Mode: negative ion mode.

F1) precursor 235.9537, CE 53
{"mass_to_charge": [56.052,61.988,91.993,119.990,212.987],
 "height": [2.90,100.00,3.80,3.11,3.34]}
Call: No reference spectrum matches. Formula candidates: C5H3ClN3O4S- 0.10. Retention time: 24.8 min.

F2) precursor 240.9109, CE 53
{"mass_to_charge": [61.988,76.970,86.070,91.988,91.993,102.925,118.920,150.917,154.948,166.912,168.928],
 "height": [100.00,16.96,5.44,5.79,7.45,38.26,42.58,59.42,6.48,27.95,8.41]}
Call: Reads as inorganic or metal-containing ion. The spectrum may be mixed. Retention time: 25.5 min.

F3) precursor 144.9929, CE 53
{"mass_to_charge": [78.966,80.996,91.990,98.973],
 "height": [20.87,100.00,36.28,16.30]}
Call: Best ion formula, uncertain: C8HO3-. A better scan would help confirm this. Some main peaks are unassigned, so the spectrum may be mixed. Retention time: 24.2 min.

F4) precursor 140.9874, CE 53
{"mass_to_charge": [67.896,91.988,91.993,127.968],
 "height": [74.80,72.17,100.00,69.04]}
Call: Reads as inorganic or metal-containing ion. Retention time: 24.0 min.

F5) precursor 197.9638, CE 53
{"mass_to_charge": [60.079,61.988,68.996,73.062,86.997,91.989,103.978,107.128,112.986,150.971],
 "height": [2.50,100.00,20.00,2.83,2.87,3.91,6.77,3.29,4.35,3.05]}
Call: Likely salt cluster ion: C2NO5F3Na-. Retention time: 24.7 min.

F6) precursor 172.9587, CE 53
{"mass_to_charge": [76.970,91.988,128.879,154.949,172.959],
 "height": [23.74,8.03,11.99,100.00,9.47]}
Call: Best ion formula, uncertain: C2H5O5S2-. Another ion of the same compound would help confirm this. Retention time: 26.3 min.
Fragment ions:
m/z 76.970 CHO2S- (CH4O3S lost)
m/z 154.949 C2H3O4S2- (H2O lost)
m/z 172.959 C2H5O5S2- (precursor)

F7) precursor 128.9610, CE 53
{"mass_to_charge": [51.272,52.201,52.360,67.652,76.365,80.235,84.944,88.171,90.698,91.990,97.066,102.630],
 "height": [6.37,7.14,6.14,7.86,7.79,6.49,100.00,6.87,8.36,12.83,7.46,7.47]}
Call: Reads as inorganic or metal-containing ion. A better scan would help confirm this. The spectrum may be mixed. Retention time: 23.1 min.

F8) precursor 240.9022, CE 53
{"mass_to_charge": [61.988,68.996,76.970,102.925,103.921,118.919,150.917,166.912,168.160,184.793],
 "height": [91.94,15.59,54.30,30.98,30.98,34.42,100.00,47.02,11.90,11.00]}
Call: Reads as inorganic or metal-containing ion. Retention time: 24.8 min.

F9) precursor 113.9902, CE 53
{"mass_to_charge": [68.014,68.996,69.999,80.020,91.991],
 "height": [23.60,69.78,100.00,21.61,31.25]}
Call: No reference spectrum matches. Formula: undetermined. Neutral losses: CO2 to 69.999. Retention time: 25.9 min.

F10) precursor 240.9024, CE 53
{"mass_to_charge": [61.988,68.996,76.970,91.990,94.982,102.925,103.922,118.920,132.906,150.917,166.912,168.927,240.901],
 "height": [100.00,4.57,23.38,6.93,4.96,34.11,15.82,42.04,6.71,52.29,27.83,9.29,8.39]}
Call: Reads as inorganic or metal-containing ion. Retention time: 25.6 min.

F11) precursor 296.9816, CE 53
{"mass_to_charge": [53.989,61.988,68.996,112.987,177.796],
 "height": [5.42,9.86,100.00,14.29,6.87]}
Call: Best ion formula, uncertain: C5H4F6NaO6-. Another ion of the same compound would help confirm this. Retention time: 24.9 min.

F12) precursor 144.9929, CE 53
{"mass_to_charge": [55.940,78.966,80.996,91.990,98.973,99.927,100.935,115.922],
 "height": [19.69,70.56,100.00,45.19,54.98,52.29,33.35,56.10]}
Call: Reads as inorganic or metal-containing ion. Retention time: 27.2 min.

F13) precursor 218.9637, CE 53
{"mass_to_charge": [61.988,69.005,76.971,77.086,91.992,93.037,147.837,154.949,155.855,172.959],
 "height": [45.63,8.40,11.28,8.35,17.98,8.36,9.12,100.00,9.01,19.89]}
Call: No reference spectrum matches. Formula: undetermined. Neutral losses: CH2O2 to 172.959, CH2O2 + H2O to 154.949. Retention time: 25.5 min.

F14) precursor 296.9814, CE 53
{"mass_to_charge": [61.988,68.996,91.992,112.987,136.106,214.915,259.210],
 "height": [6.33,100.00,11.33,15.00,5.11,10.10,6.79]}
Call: Best ion formula, uncertain: C5H4F6NaO6-. Another ion of the same compound would help confirm this. Retention time: 23.6 min.

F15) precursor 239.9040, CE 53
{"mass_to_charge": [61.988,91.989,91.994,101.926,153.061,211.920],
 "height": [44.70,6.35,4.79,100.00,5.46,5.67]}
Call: Reads as inorganic or metal-containing ion. Retention time: 26.6 min.

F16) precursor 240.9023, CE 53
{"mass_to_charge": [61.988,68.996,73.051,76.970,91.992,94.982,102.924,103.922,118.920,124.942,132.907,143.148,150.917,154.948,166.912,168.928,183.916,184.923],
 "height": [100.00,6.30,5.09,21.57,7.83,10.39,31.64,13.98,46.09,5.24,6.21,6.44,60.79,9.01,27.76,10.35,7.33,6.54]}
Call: Reads as inorganic or metal-containing ion. Retention time: 26.5 min.

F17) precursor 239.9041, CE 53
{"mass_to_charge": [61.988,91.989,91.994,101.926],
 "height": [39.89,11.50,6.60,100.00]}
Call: Reads as inorganic or metal-containing ion. Retention time: 25.1 min.

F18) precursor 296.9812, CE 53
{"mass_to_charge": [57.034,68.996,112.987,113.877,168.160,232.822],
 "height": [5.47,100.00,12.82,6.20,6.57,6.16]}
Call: Best ion formula, uncertain: C5H4F6NaO6-. Another ion of the same compound would help confirm this. Retention time: 24.4 min.

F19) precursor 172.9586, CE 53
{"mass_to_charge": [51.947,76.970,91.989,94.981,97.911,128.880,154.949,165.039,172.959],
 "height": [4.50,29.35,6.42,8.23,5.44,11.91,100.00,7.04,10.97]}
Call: Reads as inorganic or metal-containing ion. Retention time: 27.2 min.

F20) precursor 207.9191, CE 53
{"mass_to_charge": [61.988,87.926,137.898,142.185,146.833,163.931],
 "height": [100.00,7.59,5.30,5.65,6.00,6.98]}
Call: Reads as inorganic or metal-containing ion. Retention time: 26.4 min.

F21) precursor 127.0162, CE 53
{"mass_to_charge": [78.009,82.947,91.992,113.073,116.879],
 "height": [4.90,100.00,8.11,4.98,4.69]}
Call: Reads as inorganic or metal-containing ion. The spectrum may be mixed. Retention time: 24.3 min.

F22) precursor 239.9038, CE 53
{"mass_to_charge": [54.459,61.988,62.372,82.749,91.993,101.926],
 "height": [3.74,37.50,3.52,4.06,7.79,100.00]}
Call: Reads as inorganic or metal-containing ion. Retention time: 25.7 min.

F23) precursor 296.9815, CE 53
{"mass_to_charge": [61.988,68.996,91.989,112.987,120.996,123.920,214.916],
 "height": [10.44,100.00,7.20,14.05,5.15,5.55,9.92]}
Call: Best ion formula, uncertain: C5H4F6NaO6-. Another ion of the same compound would help confirm this. Retention time: 25.8 min.

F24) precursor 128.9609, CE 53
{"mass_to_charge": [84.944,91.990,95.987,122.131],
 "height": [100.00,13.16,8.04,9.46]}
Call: Reads as inorganic or metal-containing ion. The spectrum may be mixed. Retention time: 24.9 min.

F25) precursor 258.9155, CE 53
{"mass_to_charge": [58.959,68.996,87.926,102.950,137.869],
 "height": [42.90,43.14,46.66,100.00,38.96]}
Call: Reads as inorganic or metal-containing ion. Retention time: 24.7 min.

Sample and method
Instrument: Thermo Q Exactive Orbitrap
Study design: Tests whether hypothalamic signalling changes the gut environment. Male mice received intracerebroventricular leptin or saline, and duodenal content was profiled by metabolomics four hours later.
Run type: blank
Data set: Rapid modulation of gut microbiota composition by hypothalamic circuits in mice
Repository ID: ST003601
